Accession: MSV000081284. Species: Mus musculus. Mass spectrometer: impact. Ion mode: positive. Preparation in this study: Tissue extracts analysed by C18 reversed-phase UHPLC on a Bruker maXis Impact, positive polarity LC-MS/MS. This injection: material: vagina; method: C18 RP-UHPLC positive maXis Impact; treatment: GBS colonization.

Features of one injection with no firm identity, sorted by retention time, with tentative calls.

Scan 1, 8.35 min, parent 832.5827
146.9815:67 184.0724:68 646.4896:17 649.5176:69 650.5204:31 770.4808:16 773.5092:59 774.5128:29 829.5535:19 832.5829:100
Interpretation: Best ion formula, uncertain: C46H84NNaO8P+. Class: Glycerophospholipids.
Peak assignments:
  146.9815 C2H5NaO4P+
  773.5092 C43H75NaO8P+ loss of C3H9N
  832.5829 C46H84NNaO8P+ (precursor)

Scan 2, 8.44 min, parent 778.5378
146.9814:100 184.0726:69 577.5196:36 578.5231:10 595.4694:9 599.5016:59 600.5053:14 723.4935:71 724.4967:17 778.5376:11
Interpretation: Ion formula C44H77NO8P+; adduct and structure open. Class: Glycerophospholipids. A better scan would help confirm this.
Peak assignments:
  577.5196 C37H69O4+
  595.4694 C32H68O7P+ loss of C12H9NO
  599.5016 C39H67O4+ loss of C5H10NO4P
  723.4935 C41H72O8P+ loss of C3H5N
  778.5376 C44H77NO8P+ (precursor)

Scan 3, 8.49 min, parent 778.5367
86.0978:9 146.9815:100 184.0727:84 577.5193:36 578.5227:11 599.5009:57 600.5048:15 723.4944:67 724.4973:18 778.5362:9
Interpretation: Ion formula C44H77NO8P+; adduct and structure open. A better scan would help confirm this.

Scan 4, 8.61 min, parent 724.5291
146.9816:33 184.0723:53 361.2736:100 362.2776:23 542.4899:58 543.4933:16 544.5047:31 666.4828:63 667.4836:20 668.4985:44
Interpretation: Ion formula C41H75NO7P+; adduct and structure open.

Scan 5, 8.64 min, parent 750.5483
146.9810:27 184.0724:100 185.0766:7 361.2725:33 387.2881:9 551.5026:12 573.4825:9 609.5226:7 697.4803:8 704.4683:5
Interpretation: Best ion formula, uncertain: C40H81NO7PS+. A better scan would help confirm this.
Peak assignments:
  361.2725 C23H37O3+
  387.2881 C25H39O3+
  551.5026 C35H67O4+ loss of C5H14NO3PS
  609.5226 C34H74O6P+ loss of C6H7NOS

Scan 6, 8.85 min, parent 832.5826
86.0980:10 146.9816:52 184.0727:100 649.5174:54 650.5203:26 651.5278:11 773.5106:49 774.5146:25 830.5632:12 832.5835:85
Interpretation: Best ion formula, uncertain: C46H84NNaO8P+. Class: Glycerophospholipids.
Peak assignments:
  146.9816 C2H5NaO4P+
  773.5106 C43H75NaO8P+ loss of C3H9N
  832.5835 C46H84NNaO8P+ (precursor)

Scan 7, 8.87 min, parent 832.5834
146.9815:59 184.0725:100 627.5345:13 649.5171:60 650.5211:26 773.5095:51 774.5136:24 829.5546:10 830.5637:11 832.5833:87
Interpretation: Best ion formula, uncertain: C46H84NNaO8P+.
Peak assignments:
  146.9815 C2H5NaO4P+
  773.5095 C43H75NaO8P+ loss of C3H9N
  832.5833 C46H84NNaO8P+ (precursor)

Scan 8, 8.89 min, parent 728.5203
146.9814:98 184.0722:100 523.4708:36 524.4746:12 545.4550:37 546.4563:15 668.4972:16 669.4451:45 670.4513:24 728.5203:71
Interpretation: Best ion formula, uncertain: C38H76NNaO8P+. Class: Glycerophospholipids.
Peak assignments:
  146.9814 C2H5NaO4P+
  668.4972 C36H72NNaO6P+ loss of C2H4O2
  669.4451 C35H67NaO8P+ loss of C3H9N
  728.5203 C38H76NNaO8P+ (precursor)

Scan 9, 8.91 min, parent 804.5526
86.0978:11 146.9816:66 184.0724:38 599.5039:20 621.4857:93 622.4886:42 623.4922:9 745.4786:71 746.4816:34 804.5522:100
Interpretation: Tentatively the lipid PC 36:4 (C44H80NO8P, [M+Na]+).
Peak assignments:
  146.9816 C2H5NaO4P+
  599.5039 C39H67O4+
  745.4786 C41H71NaO8P+ loss of C3H9N
  804.5522 C44H80NNaO8P+ (precursor)

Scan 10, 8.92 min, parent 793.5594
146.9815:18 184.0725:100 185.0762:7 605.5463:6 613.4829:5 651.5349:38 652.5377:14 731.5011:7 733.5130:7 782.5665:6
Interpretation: Best ion formula, uncertain: C45H79NO8P+. Class: Glycerophospholipids. The selected precursor is its M+1 isotope peak.

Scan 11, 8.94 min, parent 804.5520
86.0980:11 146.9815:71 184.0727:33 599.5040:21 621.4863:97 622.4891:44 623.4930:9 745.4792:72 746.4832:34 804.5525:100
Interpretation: Tentatively the lipid PC 36:4 (C44H80NO8P, [M+Na]+).
Peak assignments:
  146.9815 C2H5NaO4P+
  599.5040 C39H67O4+
  745.4792 C41H71NaO8P+ loss of C3H9N
  804.5525 C44H80NNaO8P+ (precursor)

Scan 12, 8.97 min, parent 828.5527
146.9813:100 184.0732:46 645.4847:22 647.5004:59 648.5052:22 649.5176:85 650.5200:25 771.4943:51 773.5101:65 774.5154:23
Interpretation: Best ion formula, uncertain: C46H80NNaO8P+.
Peak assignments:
  146.9813 C2H5NaO4P+
  771.4943 C43H73NaO8P+ loss of C3H7N

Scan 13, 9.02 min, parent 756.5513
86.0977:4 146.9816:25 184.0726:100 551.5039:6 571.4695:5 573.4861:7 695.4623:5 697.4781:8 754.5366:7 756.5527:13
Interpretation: Likely formula C42H78NO8P ([M+H]+, ion C42H79NO8P+).
Peak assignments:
  551.5039 C35H67O4+
  573.4861 C37H65O4+ loss of C5H14NO4P
  697.4781 C39H70O8P+ loss of C3H9N
  756.5527 C42H79NO8P+ (precursor)

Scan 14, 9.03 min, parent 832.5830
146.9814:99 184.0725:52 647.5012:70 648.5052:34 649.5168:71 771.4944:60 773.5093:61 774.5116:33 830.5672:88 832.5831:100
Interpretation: Best ion formula, uncertain: C48H83NO8P+. A better scan would help confirm this.
Peak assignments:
  773.5093 C45H74O8P+ loss of C3H9N
  832.5831 C48H83NO8P+ (precursor)

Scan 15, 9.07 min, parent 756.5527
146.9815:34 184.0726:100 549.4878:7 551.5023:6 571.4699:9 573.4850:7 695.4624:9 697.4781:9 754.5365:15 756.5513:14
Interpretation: Likely formula C42H78NO8P ([M+H]+, ion C42H79NO8P+). Class: Glycerophospholipids.
Peak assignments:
  549.4878 C35H65O4+
  551.5023 C35H67O4+
  571.4699 C37H63O4+ loss of C5H16NO4P
  697.4781 C39H70O8P+ loss of C3H9N
  756.5513 C42H79NO8P+ (precursor)

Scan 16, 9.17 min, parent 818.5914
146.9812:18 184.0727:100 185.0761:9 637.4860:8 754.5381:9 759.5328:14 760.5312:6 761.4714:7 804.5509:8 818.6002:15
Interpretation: Probably PC 36:2;O2, C44H84NO10P, as [M+H]+.
Peak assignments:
  754.5381 C42H77NO8P+ loss of C2H8O2
  818.6002 C44H85NO10P+ (precursor)

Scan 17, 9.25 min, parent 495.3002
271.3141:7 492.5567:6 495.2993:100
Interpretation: Ion formula C29H45NaO3P+; adduct and structure open. This ion alone may not settle the call.

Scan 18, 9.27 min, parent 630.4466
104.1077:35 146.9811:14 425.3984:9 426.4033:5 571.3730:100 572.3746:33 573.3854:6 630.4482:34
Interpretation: Probably LPC 24:0, C32H66NO7P, as [M+Na]+.
Peak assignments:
  104.1077 C5H14NO+
  146.9811 C2H5NaO4P+
  425.3984 C27H53O3+
  571.3730 C29H57NaO7P+ loss of C3H9N
  630.4482 C32H66NNaO7P+ (precursor)

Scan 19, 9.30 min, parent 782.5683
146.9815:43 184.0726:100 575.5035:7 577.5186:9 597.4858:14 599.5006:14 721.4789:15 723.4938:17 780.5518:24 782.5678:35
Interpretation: Best ion formula, uncertain: C44H81NO8P+. Class: Glycerophospholipids.
Peak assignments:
  575.5035 C37H67O4+
  577.5186 C37H69O4+
  723.4938 C41H72O8P+ loss of C3H9N
  782.5678 C44H81NO8P+ (precursor)

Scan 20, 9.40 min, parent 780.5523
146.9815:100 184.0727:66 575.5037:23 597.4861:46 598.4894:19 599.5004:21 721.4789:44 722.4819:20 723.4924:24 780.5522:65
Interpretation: Tentatively the lipid PC 34:2 (C42H80NO8P, [M+Na]+).
Peak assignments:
  146.9815 C2H5NaO4P+
  575.5037 C37H67O4+
  599.5004 C37H68NaO4+ loss of C5H12NO4P
  721.4789 C39H71NaO8P+ loss of C3H9N
  723.4924 C39H73NaO8P+ loss of C3H7N
  780.5522 C42H80NNaO8P+ (precursor)

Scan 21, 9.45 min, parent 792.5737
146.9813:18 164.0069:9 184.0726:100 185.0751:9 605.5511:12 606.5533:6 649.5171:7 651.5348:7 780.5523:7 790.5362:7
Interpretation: Best ion formula, uncertain: C42H83NO10P+. This ion alone may not settle the call.
Peak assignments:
  605.5511 C39H73O4+ loss of C3H10NO6P
  649.5171 C36H74O7P+ loss of C6H9NO3

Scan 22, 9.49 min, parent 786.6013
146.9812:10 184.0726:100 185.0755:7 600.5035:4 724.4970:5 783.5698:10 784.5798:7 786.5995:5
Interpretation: Ion formula C44H85NO8P+; adduct and structure open. A better scan would help confirm this.

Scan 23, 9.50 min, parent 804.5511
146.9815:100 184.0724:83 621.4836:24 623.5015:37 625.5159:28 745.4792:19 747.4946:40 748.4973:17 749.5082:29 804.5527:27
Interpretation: Best ion formula, uncertain: C46H79NO8P+. A better scan would help confirm this.
Peak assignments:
  621.4836 C34H70O7P+ loss of C12H9NO
  745.4792 C43H70O8P+ loss of C3H9N
  747.4946 C43H72O8P+ loss of C3H7N
  804.5527 C46H79NO8P+ (precursor)

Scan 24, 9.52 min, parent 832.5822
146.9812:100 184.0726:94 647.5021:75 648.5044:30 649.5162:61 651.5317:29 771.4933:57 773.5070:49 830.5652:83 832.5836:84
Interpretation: Best ion formula, uncertain: C48H83NO8P+. A better scan would help confirm this.

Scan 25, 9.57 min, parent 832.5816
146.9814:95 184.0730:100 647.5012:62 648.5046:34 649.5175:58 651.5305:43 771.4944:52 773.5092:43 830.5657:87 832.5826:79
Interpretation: Likely formula C48H82NO8P ([M+H]+, ion C48H83NO8P+). A better scan would help confirm this.
Peak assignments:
  651.5305 C36H76O7P+ loss of C12H7NO
  773.5092 C45H74O8P+ loss of C3H9N
  832.5826 C48H83NO8P+ (precursor)

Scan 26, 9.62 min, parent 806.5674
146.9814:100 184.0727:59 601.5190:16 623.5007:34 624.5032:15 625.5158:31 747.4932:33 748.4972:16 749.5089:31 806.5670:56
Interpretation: Ion formula C46H81NO8P+; adduct and structure open. Class: Glycerophospholipids.
Peak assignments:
  601.5190 C39H69O4+
  623.5007 C34H72O7P+ loss of C12H9NO
  625.5158 C34H74O7P+ loss of C12H7NO
  747.4932 C43H72O8P+ loss of C3H9N
  749.5089 C43H74O8P+ loss of C3H7N
  806.5670 C46H81NO8P+ (precursor)

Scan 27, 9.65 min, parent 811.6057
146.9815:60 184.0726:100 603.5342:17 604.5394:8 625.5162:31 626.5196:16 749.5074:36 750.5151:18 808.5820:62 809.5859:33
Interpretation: Best ion formula, uncertain: C46H85NO8P+. The selected precursor is its M+1 isotope peak.

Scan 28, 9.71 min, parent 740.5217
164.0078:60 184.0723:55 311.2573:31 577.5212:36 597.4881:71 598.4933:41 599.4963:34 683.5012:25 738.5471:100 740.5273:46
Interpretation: Ion formula C39H76NNaO8P+; adduct and structure open. Class: Glycerophospholipids. This ion alone may not settle the call.
Peak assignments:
  164.0078 C2H8NNaO4P+
  311.2573 C19H35O3+
  577.5212 C37H69O4+ loss of C2H7NNaO4P
  598.4933 C33H70NNaO4P+ loss of C6H6O4
  740.5273 C39H76NNaO8P+ (precursor)

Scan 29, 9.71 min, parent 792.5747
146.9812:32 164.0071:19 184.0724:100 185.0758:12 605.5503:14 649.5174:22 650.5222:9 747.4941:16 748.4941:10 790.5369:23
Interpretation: Best ion formula, uncertain: C42H83NO10P+. This ion alone may not settle the call.
Peak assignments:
  605.5503 C39H73O4+ loss of C3H10NO6P
  649.5174 C36H74O7P+ loss of C6H9NO3

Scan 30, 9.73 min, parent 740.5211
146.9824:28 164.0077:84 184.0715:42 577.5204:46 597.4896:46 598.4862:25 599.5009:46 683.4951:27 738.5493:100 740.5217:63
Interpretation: Ion formula C39H76NNaO8P+; adduct and structure open. Class: Glycerophospholipids. This ion alone may not settle the call.
Peak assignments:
  146.9824 C2H5NaO4P+
  164.0077 C2H8NNaO4P+
  577.5204 C37H69O4+ loss of C2H7NNaO4P
  599.5009 C37H68NaO4+ loss of C2H8NO4P
  740.5217 C39H76NNaO8P+ (precursor)
